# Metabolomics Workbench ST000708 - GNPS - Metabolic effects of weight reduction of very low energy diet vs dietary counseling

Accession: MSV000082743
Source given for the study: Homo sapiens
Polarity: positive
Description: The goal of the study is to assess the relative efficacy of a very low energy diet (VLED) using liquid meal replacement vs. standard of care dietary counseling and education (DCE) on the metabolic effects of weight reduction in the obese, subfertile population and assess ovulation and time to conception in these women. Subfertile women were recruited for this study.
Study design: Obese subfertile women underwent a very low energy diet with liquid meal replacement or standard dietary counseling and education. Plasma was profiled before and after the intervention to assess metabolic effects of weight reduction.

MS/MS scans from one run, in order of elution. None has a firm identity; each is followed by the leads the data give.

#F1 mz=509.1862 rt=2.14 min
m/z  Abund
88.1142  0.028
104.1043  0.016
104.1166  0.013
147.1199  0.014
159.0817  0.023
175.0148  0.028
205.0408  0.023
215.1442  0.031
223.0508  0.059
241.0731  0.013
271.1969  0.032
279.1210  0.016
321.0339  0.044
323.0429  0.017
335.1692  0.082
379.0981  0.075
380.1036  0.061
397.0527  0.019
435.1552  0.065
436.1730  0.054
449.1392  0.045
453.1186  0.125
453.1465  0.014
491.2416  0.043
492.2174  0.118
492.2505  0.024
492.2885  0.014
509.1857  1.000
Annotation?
Not annotated.

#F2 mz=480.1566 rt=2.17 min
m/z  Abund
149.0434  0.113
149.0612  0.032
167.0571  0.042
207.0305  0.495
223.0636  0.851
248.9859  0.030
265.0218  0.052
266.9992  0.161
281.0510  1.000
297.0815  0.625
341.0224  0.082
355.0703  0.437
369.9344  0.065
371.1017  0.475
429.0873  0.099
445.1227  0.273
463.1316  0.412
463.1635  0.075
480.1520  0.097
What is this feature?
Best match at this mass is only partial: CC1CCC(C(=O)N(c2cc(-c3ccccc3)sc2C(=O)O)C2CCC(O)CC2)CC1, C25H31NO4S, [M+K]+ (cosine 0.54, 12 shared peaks). Precursor loses NH3 to 463.1316.

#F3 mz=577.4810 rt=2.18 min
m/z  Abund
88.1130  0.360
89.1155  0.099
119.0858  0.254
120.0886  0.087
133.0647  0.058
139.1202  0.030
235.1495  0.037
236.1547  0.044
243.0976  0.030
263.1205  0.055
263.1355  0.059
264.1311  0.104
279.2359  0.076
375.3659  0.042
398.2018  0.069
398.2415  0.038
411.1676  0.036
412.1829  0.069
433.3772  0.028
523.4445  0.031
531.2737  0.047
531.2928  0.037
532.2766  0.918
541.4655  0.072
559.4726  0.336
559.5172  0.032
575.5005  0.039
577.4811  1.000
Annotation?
Tentative composition C36H65O5+. A better scan would help confirm this.

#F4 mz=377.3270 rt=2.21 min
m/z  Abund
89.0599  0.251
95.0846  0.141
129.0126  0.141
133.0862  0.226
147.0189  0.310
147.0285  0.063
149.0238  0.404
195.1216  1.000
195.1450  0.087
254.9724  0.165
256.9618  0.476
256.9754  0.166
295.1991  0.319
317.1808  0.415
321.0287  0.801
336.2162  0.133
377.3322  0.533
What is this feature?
C21H45O5+; most likely C21H44O5 as [M+H]+. No structure assigned.

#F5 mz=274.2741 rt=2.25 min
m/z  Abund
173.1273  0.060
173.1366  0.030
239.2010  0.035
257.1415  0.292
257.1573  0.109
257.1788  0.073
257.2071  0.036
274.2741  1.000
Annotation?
Tentative composition C16H36NO2+.

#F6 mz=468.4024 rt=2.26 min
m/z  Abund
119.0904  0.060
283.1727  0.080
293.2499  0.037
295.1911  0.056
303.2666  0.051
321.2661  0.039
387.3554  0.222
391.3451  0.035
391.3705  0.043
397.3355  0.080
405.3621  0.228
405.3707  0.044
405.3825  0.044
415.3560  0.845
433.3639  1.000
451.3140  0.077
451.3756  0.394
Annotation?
Tentative composition C28H54NO4+. A better scan would help confirm this.
Peaks:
405.3621: C26H47NO2+•
405.3707: C27H49O2+ (loss of CH5NO2)
415.3560: C28H47O2+ (loss of 2 H2O + NH3)
451.3756: C28H51O4+ (loss of NH3)

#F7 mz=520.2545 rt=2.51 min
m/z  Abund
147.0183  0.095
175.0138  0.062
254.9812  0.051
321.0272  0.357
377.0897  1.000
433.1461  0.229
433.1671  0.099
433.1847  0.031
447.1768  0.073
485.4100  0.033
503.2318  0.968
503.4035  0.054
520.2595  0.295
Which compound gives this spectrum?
Not annotated.

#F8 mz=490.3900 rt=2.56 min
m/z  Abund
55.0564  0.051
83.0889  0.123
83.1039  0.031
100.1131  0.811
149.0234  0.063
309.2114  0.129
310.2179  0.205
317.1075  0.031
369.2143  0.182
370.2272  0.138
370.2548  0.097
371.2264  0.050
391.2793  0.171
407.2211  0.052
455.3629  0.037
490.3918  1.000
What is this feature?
Tentative composition C30H52NO4+.

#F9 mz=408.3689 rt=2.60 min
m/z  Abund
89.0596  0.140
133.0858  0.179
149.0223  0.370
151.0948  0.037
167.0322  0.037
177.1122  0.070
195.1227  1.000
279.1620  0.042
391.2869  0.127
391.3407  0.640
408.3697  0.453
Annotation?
Tentatively 2-[2-[2-(2-tetradecoxyethoxy)ethoxy]ethoxy]ethanol, CCCCCCCCCCCCCCOCCOCCOCCOCCO or a related isomer (C22H46O5, [M+NH4]+). Likely class: Organooxygen compounds.
Peaks:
195.1227: C8H19O5+
391.3407: C22H47O5+ (loss of NH3)
408.3697: C22H50NO5+ precursor
Ranked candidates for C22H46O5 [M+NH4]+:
2-[2-[2-(2-tetradecoxyethoxy)ethoxy]ethoxy]ethanol, CCCCCCCCCCCCCCOCCOCCOCCOCCO, p=0.62
something else, p=0.38

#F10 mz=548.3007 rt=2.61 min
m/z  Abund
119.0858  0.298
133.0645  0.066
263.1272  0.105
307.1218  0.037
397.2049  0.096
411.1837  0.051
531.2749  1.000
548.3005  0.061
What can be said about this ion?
C33H42NO6+; most likely C33H38O6 as [M+NH4]+. No structure assigned.
Peaks:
119.0858: C9H11+
133.0645: C9H9O+
263.1272: C15H19O4+
531.2749: C33H39O6+ (loss of NH3)
548.3005: C33H42NO6+ precursor

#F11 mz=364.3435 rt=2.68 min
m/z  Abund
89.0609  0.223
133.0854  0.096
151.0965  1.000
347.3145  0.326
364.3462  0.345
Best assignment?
Likely 2-[2-(2-tetradecoxyethoxy)ethoxy]ethanol, CCCCCCCCCCCCCCOCCOCCOCCO or a close isomer (C20H42O4, [M+NH4]+).
Peaks:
151.0965: C6H15O4+
347.3145: C20H43O4+ (loss of NH3)
Ranked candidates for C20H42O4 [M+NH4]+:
2-[2-(2-tetradecoxyethoxy)ethoxy]ethanol, CCCCCCCCCCCCCCOCCOCCOCCO, p=0.72
something else, p=0.28

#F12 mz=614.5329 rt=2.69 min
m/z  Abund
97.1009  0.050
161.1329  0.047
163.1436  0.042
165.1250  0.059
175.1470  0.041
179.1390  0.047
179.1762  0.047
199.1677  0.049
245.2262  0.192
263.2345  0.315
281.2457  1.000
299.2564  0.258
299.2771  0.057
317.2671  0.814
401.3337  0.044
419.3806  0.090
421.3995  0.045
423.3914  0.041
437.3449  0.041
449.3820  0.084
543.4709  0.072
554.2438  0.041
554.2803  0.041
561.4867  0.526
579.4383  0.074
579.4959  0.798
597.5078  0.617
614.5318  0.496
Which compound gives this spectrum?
C36H72NO6+; most likely C36H68O6 as [M+NH4]+. No structure assigned.
Peaks:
97.1009: C7H13+
161.1329: C12H17+
175.1470: C13H19+
199.1677: C12H23O2+
245.2262: C18H29+
281.2457: C18H33O2+
299.2564: C18H35O3+
317.2671: C18H37O4+
449.3820: C25H53O6+ (loss of C11H19N)
561.4867: C36H65O4+ (loss of 2 H2O + NH3)
579.4959: C36H67O5+ (loss of H2O + NH3)
597.5078: C36H69O6+ (loss of NH3)
614.5318: C36H72NO6+ precursor

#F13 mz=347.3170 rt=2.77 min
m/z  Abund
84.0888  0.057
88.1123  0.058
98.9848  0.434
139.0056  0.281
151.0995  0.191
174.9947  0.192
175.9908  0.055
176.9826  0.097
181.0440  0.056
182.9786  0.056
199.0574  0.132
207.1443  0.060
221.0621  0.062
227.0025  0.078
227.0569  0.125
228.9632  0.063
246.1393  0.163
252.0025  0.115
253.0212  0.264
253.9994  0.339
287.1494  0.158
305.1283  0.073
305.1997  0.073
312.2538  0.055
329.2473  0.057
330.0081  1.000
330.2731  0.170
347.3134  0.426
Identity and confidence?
Tentative composition C20H43O4+. This spectrum alone may not be enough to confirm it.

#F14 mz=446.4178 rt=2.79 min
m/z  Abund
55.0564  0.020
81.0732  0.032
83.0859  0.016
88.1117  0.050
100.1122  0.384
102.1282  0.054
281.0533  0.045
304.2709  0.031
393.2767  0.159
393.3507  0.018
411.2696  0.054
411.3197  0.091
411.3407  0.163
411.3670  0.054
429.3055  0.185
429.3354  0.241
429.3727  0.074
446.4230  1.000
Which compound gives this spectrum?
Fragments with one fitting formula: 102.1282 C6H16N+, 100.1122 C6H14N+, 88.1117 C5H14N+.

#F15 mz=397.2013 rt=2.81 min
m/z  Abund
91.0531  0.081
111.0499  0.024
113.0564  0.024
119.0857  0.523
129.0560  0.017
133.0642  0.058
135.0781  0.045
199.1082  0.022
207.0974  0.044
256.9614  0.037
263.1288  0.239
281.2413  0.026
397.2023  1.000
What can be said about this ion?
The ion is C24H29O5+.
Peaks:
91.0531: C7H7+
119.0857: C9H11+
133.0642: C9H9O+
263.1288: C15H19O4+ (loss of C9H10O)
397.2023: C24H29O5+ precursor
Ranked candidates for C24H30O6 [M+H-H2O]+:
Dimethyldibenzylidene sorbitol, Cc1ccc(C2OC3COC(c4ccc(C)c(C)c4)OC3C(C(O)CO)O2)cc1C, p=0.21
Cc1ccc(C)c(C2OC3COC(c4cc(C)ccc4C)OC3C(C(O)CO)O2)c1, p=0.04
something else, p=0.75

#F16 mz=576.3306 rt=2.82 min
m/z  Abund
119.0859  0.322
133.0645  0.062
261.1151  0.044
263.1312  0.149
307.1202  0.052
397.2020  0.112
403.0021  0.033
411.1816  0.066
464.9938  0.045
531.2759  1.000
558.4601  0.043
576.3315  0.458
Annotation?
Formula candidates: C35H46NO6+ (76% of fragment height). Fragments with one fitting formula: 119.0859 C9H11+.

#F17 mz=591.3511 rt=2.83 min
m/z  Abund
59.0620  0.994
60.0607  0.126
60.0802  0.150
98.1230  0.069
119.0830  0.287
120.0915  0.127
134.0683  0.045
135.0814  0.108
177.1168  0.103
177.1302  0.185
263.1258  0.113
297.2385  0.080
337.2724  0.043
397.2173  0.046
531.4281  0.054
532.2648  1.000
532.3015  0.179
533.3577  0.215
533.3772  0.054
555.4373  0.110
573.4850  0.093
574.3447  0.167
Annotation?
Fragments with one fitting formula: 135.0814 C9H11O+, 60.0802 C3H10N+.

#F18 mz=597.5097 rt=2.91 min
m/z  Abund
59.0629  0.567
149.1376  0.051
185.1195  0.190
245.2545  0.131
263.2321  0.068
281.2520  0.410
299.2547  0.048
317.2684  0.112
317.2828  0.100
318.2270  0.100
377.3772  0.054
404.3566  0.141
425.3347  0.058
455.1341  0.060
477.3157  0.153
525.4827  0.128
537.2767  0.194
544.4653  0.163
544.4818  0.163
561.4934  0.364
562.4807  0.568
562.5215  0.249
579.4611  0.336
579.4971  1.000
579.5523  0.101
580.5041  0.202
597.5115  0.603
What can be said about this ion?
Tentative composition C36H69O6+. Another ion of the same compound would help confirm this.

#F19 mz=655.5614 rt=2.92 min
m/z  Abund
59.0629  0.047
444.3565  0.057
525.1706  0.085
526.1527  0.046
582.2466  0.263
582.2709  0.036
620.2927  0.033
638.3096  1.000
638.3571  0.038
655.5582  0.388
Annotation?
The ion is C38H75N2O6+. Another ion of the same compound would help confirm this. Much of the strong signal is not assigned to this ion.
